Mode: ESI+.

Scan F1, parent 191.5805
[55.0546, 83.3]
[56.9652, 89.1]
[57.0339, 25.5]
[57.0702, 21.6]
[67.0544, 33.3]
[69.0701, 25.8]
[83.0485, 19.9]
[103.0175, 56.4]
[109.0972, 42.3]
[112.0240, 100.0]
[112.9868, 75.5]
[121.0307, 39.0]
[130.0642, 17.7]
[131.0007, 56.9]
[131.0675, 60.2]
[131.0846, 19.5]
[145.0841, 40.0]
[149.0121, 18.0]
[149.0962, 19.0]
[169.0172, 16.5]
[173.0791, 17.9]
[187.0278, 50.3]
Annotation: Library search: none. Formula: undetermined. Observed at 10.4 min.

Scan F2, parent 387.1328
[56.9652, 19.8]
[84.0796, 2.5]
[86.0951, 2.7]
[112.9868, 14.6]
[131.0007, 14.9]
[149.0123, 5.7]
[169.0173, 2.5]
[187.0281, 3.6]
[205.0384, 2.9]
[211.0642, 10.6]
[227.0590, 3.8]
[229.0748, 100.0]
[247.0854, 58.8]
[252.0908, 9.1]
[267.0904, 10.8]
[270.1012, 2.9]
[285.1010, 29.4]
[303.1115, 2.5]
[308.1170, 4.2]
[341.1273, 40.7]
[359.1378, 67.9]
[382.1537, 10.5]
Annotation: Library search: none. Candidate ion formulas, none certain: C14H29O8P2+ (80% of fragment height). Observed at 10.4 min.

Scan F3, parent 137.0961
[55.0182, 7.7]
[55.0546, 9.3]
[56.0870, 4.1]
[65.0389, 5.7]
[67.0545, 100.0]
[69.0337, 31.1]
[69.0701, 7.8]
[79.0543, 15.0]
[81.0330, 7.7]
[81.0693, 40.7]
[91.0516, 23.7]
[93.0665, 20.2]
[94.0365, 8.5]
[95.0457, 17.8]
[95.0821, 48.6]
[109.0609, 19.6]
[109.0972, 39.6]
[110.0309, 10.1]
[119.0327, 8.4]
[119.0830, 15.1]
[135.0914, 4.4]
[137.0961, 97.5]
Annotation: Composition C9H13O+; not identified further. This ion alone may not settle the call. Observed at 10.4 min.

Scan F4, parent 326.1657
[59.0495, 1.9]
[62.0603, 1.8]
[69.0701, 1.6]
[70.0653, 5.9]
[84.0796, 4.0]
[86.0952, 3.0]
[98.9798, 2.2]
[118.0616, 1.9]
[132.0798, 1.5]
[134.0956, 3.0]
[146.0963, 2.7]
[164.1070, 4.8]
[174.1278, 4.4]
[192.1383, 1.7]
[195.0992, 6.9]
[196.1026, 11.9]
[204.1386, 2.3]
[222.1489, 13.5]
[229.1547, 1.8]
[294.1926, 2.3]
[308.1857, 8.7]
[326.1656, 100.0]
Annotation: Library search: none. Formula: undetermined. By mass alone: 146.0963 C10H12N+, 134.0956 C9H12N+, 132.0798 C9H10N+, 70.0653 C4H8N+, 69.0701 C5H9+. Often a marker: 70.0653 (proline immonium); isomers are possible. Observed at 10.4 min.

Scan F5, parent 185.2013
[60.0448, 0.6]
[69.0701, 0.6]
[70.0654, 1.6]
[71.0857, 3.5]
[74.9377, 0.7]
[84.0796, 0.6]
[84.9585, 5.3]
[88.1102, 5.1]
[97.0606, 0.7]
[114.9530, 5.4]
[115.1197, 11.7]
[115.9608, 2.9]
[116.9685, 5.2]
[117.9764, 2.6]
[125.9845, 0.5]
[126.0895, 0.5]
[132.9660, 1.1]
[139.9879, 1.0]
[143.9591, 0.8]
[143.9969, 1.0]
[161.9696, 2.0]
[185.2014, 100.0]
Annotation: C11H25N2+; most likely C11H24N2 as [M+H]+. No structure assigned. Observed at 10.5 min.

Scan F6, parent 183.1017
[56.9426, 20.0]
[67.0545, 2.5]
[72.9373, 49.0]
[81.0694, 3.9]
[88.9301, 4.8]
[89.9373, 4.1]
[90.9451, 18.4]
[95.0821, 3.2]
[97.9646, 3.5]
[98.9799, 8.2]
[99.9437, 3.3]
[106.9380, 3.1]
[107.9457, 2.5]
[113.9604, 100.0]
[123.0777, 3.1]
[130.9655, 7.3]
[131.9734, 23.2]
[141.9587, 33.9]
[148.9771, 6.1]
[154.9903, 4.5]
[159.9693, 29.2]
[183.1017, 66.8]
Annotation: Reads as inorganic or metal-containing ion. Estimated probability 0.80. Observed at 10.5 min.

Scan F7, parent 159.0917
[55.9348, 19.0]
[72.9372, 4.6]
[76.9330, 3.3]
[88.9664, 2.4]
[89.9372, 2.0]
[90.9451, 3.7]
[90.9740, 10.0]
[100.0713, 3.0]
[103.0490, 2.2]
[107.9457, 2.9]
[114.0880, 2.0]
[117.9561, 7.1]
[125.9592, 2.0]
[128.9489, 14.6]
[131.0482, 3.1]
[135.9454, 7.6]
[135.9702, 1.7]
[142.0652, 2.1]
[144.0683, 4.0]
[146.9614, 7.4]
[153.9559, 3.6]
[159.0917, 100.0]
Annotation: Composition C10H11N2+; not identified further. This ion alone may not settle the call. Observed at 10.5 min.

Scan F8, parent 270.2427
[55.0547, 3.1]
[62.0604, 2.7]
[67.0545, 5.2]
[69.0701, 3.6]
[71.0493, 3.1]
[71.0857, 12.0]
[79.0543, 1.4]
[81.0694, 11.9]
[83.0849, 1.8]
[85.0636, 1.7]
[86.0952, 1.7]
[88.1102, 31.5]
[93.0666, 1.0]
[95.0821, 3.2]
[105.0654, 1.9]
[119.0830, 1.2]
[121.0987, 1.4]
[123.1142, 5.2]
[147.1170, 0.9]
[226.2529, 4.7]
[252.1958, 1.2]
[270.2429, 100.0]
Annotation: C16H32NO2+; most likely C16H31NO2 as [M+H]+. No structure assigned. Observed at 10.5 min.

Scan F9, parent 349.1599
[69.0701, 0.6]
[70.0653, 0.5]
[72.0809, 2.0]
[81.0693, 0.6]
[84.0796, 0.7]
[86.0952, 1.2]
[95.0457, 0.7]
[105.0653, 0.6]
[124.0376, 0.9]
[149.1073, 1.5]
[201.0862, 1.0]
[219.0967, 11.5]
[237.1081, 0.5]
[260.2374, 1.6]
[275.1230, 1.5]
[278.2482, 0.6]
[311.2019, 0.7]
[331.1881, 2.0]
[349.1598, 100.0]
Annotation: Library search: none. Formula: undetermined. By mass alone: 81.0693 C6H9+, 72.0809 C4H10N+. Observed at 10.6 min.

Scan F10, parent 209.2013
[67.0545, 0.9]
[69.0449, 11.4] (C3H5N2+)
[69.0701, 0.9]
[70.0653, 1.2] (C4H8N+)
[71.0857, 0.9]
[81.0694, 1.6] (C6H9+)
[84.9584, 1.1]
[93.0665, 2.0]
[95.0821, 1.5]
[99.0398, 1.4]
[107.0808, 1.5]
[109.0608, 1.1]
[121.0622, 1.0]
[121.0985, 1.0]
[139.1230, 23.7] (C8H15N2+)
[149.0961, 0.9]
[163.1229, 1.1]
[177.0548, 1.7]
[181.0971, 1.0]
[191.1177, 1.0]
[191.1431, 1.5]
[209.2013, 100.0] (C13H25N2+ precursor)
Annotation: C13H25N2+; most likely C13H24N2 as [M+H]+. No structure assigned. Estimated probability 0.83. Observed at 10.6 min.

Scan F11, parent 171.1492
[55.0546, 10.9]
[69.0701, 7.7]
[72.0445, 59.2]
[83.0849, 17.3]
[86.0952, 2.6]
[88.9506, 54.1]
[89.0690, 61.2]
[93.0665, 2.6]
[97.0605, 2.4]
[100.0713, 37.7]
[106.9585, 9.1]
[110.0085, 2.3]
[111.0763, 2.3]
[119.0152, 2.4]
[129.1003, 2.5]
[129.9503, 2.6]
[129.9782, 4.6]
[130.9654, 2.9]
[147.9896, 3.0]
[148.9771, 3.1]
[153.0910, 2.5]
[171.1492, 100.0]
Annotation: Tentative composition C9H19N2O+. This spectrum alone may not be enough to confirm it. Observed at 10.7 min.

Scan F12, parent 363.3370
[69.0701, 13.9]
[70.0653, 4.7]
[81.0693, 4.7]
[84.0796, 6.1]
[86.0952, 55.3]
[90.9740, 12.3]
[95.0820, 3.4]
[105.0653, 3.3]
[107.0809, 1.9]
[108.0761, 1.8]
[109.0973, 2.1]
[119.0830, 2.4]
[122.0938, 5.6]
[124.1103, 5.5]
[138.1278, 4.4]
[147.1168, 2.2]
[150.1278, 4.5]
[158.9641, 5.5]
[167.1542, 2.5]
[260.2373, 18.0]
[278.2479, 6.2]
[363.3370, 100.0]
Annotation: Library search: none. Formula: undetermined. By mass alone: 105.0653 C3H9N2O2+, 81.0693 C6H9+, 70.0653 C4H8N+, 69.0701 C5H9+. Observed at 10.7 min.

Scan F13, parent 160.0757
[53.0390, 1.8]
[55.9348, 2.1]
[56.9352, 1.4]
[72.0809, 4.9]
[72.9373, 1.6]
[91.0516, 4.7]
[105.0653, 1.9]
[113.9605, 1.8]
[115.0509, 10.2]
[117.0539, 10.1]
[118.0617, 26.4]
[126.1259, 1.1]
[130.0642, 10.8] (C9H8N+)
[131.0720, 6.1] (C9H9N+•)
[132.0436, 1.2]
[132.0798, 52.8] (C9H10N+)
[142.0652, 9.4] (C10H8N+)
[142.9963, 1.1]
[160.0757, 100.0] (C10H10NO+ precursor)
Annotation: Tentative composition C10H10NO+. This spectrum alone may not be enough to confirm it. Estimated probability 0.83. Observed at 10.7 min.
Ranked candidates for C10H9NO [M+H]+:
Indole-3-acetaldehyde, O=CCc1c[nH]c2ccccc12 0.25
other 0.75

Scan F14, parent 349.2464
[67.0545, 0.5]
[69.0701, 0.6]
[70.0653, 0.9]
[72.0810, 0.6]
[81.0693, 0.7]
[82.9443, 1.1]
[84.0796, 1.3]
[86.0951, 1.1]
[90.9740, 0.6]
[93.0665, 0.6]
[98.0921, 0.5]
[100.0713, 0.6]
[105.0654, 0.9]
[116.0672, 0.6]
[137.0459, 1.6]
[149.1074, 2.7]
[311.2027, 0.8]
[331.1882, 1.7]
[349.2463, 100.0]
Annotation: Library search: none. Formula: undetermined. By mass alone: 105.0654 C3H9N2O2+, 81.0693 C6H9+, 72.0810 C4H10N+, 70.0653 C4H8N+, 69.0701 C5H9+. Often a marker: 70.0653 (proline immonium); isomers are possible. Observed at 10.7 min.

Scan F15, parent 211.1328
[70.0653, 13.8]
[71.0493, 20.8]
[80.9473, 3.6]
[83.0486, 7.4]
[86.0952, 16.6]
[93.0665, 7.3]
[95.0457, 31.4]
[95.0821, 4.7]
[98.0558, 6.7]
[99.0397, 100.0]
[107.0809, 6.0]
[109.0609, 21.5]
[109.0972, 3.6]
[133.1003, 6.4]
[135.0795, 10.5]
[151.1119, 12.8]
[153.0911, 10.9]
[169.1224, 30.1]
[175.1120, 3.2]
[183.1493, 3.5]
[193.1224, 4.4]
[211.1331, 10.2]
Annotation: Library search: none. Formula: undetermined. Precursor loses C2H2O to 169.1224, C2H4O2 to 151.1119. By mass alone: 135.0795 C9H11O+, 133.1003 C10H13+, 83.0486 C5H7O+, 71.0493 C4H7O+. Observed at 10.8 min.

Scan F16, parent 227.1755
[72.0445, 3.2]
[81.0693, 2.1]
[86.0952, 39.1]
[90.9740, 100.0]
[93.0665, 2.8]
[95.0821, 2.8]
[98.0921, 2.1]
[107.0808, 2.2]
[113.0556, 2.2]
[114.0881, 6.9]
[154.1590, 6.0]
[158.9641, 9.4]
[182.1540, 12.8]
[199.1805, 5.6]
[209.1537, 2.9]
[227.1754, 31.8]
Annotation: Composition C12H23N2O2+; not identified further. This scan alone may not settle the call. Some main peaks are unassigned, so the spectrum may be mixed. Observed at 10.8 min.

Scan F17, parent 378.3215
[55.0546, 2.6] (C4H7+)
[57.0339, 1.9] (C3H5O+)
[57.0702, 2.3] (C4H9+)
[58.0655, 16.9] (C3H8N+)
[69.0701, 15.2] (C5H9+)
[70.0654, 1.7] (C4H8N+)
[72.0809, 1.5] (C4H10N+)
[75.0441, 4.4] (C3H7O2+)
[81.0693, 1.1] (C6H9+)
[84.0796, 6.0] (C5H10N+)
[86.0952, 2.4] (C5H12N+)
[93.0665, 1.0]
[95.0819, 0.9]
[98.0922, 1.0]
[100.0712, 1.3]
[102.0861, 14.8]
[105.0653, 0.9]
[120.0993, 2.3]
[176.1646, 4.3] (C9H22NO2+)
[248.2220, 1.4] (C13H30NO3+)
[350.1248, 0.9]
[378.3216, 100.0] (C20H44NO5+ precursor)
Annotation: Tentative composition C20H44NO5+. Estimated probability 0.68. Observed at 10.8 min.

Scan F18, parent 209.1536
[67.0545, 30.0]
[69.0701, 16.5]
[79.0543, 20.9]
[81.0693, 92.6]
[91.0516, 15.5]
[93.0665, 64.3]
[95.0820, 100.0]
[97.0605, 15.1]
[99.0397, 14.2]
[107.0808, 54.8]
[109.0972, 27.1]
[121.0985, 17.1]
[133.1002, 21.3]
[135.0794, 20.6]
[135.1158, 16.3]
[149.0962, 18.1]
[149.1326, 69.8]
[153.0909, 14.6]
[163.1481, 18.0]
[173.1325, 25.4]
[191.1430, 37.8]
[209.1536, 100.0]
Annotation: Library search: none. Formula: undetermined. Precursor loses H2O to 191.1430, 2 H2O to 173.1325, CH2O2 to 163.1481, C2H4O2 to 149.1326. By mass alone: 153.0909 C9H13O2+, 133.1002 C10H13+, 81.0693 C6H9+, 79.0543 C6H7+, 69.0701 C5H9+, 67.0545 C5H7+. Observed at 10.8 min.

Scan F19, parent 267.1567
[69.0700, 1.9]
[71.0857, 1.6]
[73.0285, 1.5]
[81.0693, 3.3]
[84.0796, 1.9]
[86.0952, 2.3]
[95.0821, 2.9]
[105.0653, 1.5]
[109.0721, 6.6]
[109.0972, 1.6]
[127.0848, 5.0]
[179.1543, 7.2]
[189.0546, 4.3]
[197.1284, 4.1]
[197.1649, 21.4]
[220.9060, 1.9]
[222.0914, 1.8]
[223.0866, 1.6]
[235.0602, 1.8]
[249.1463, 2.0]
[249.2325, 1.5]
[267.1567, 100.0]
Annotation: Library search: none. Formula: undetermined. By mass alone: 105.0653 C3H9N2O2+, 81.0693 C6H9+, 73.0285 C3H5O2+, 71.0857 C5H11+, 69.0700 C5H9+. Observed at 10.8 min.

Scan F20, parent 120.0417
[65.0388, 20.6] (C5H5+)
[92.0468, 100.0] (C4H7NNa+)
[103.0489, 3.6]
[120.0418, 95.8] (C5H7NNaO+ precursor)
Annotation: Tentative composition C5H7NNaO+. Estimated probability 0.55. Observed at 10.8 min.

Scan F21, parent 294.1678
[62.0604, 2.9] (C2H8NO+)
[70.0653, 1.1]
[81.0693, 1.1]
[86.0952, 1.4]
[91.0516, 46.6]
[114.0881, 1.0]
[130.0644, 1.4]
[175.1105, 8.9] (C12H15O+)
[196.1696, 2.2] (C12H22NO+)
[203.1052, 5.7] (C13H15O2+)
[205.1698, 1.0]
[233.1649, 3.6]
[252.9736, 1.0]
[276.2072, 2.0]
[294.1676, 100.0] (C14H25NNaO4+ precursor)
Annotation: Tentative composition C14H25NNaO4+. Estimated probability 0.60. Observed at 10.9 min.

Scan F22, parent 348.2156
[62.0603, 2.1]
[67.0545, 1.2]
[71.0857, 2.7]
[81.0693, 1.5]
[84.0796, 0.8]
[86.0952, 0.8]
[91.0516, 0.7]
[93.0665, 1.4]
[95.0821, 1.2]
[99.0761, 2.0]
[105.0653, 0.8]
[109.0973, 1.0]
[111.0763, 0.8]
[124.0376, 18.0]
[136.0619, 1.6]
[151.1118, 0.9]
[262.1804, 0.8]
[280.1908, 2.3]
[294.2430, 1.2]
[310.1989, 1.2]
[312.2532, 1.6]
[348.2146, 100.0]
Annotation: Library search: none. Formula: undetermined. By mass alone: 81.0693 C6H9+, 71.0857 C5H11+, 67.0545 C5H7+. Observed at 10.9 min.

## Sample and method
Organism or sample type: Caenorhabditis elegans
Instrument: Q Exactive HF
Method: positive ion mode
Material: spent medium (exo-metabolome)
Genotype: cest-33 mutant
Study: Modular metabolite assembly in C. elegans depends on carboxylesterases and formation of lysosome-related organelles
